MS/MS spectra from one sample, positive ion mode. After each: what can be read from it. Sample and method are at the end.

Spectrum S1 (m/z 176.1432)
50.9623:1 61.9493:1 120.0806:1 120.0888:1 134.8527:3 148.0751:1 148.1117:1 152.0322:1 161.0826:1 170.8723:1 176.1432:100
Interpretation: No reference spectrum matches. No formula scored well. Mass differences fit C2H4 to 148.1117, C4H8 to 120.0806. By mass alone: 148.1117 C10H14N+, 120.0806 C8H10N+. Commonly read as 120.0806 (phenylalanine immonium), though other structures fit. Retention time: 0.8 min.

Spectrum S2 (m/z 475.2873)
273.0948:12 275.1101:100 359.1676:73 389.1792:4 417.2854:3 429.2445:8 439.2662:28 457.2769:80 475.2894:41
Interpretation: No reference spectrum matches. Ranked ion formulas (unconfirmed): C28H43O4S+, score 0.64. Assuming C28H43O4S+: fragments: 457.2769 C28H41O3S+, 439.2662 C28H39O2S+, 359.1676 C21H27O3S+, 275.1101 C16H19O2S+. Mass differences fit H2O to 457.2769, 2 H2O to 439.2662. Retention time: 10.2 min.

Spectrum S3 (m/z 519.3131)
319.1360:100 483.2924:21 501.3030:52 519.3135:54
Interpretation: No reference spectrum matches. Ranked ion formulas (unconfirmed): C30H47O5S+, score 0.66. Mass differences fit H2O to 501.3030, 2 H2O to 483.2924. Retention time: 10.4 min.

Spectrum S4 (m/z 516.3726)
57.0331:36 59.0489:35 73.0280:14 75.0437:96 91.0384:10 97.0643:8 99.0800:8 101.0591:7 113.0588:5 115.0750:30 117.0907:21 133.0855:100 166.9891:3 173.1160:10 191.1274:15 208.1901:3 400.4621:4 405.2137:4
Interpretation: C24H54NO10+; most likely C24H50O10 as [M+NH4]+. No structure assigned. (p = 0.86). Retention time: 10.9 min.

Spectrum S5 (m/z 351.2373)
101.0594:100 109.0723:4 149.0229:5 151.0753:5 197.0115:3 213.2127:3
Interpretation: Tentative composition C17H35O7+. Another ion of the same compound would help confirm this. (p = 0.85). Retention time: 11.5 min.

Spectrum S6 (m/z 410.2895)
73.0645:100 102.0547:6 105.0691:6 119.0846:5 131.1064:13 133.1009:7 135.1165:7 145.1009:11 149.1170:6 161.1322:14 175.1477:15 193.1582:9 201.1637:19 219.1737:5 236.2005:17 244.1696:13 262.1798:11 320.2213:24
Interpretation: Peaks explained: 320.2213 C19H30NO3+, 236.2005 C15H26NO+, 201.1637 C15H21+, 73.0645 C4H9O+. C23H40NO5+; most likely C23H39NO5 as [M+H]+. No structure assigned. (p = 0.82). Retention time: 11.8 min.

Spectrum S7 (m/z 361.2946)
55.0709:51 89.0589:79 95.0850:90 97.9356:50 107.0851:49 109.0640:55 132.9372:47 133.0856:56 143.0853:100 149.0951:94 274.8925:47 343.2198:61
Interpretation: Fragments: 149.0951 C10H13O+, 143.0853 C11H11+, 95.0850 C7H11+. Tentative composition C20H41O5+. (p = 0.64). Retention time: 14.0 min.
Chance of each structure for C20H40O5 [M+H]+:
0.14 2-decyl-1,4,7,10,13-pentaoxacyclopentadecane, CCCCCCCCCCC1COCCOCCOCCOCCO1
0.05 2-[2-(2-hydroxyethoxy)ethoxy]ethyl tetradecanoate, CCCCCCCCCCCCCC(=O)OCCOCCOCCO
0.81 other

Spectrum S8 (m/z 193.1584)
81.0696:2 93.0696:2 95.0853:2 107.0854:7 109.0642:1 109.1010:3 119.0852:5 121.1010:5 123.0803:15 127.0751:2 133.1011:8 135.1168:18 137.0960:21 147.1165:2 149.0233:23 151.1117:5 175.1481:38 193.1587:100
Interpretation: Assigned ions: 175.1481 C13H19+, 137.0960 C9H13O+, 135.1168 C10H15+, 133.1011 C10H13+, 123.0803 C8H11O+, 107.0854 C8H11+. C13H21O+; most likely C13H20O as [M+H]+. No structure assigned. (p = 0.80). Retention time: 14.5 min.
Chance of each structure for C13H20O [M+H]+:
0.26 beta-ionone, CC(=O)C=CC1=C(C)CCCC1(C)C
0.74 other

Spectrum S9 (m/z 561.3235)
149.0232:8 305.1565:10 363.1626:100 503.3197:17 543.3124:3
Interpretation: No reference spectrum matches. No formula scored well. Retention time: 14.8 min.

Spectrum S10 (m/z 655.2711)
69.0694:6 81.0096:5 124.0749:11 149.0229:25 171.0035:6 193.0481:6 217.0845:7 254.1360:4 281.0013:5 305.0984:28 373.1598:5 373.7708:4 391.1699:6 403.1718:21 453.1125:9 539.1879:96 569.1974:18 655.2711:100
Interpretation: Peaks explained: 539.1879 C27H32NaO10+, 305.0984 C14H18NaO6+. C33H44NaO12+; most likely C33H44O12 as [M+Na]+. No structure assigned. (p = 0.89). Retention time: 17.7 min.

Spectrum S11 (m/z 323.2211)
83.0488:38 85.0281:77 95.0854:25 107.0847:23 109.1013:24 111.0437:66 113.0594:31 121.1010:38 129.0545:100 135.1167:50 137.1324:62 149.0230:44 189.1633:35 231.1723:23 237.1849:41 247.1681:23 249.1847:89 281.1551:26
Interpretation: Peaks explained: 249.1847 C16H25O2+, 129.0545 C6H9O3+, 85.0281 C4H5O2+. Tentative composition C19H31O4+. (p = 0.81). Retention time: 18.3 min.

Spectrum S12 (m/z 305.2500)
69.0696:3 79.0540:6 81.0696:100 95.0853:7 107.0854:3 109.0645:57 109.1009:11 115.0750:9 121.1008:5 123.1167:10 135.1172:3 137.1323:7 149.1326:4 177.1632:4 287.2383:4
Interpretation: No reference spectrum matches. Ranked ion formulas (unconfirmed): C17H37O2S+, score 0.11. By mass alone: 95.0853 C7H11+, 81.0696 C6H9+, 79.0540 C6H7+. Retention time: 20.0 min.

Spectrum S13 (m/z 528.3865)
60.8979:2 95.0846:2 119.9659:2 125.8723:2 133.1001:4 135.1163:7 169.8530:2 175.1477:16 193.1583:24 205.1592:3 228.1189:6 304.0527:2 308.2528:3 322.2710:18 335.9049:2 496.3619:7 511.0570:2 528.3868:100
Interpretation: Tentative composition C29H54NO7+. This scan alone may not settle the call. (p = 0.59). Retention time: 21.4 min.

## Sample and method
Source given for the study: environmental samples
Acquired on: Q Exactive
Preparation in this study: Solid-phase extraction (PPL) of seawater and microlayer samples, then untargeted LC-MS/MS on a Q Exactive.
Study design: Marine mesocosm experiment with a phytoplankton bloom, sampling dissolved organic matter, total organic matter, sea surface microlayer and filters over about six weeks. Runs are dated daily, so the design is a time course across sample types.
Sample metadata: material: filter; extract: solid-phase extraction (PPL); setting: seaspray mesocosm
Title: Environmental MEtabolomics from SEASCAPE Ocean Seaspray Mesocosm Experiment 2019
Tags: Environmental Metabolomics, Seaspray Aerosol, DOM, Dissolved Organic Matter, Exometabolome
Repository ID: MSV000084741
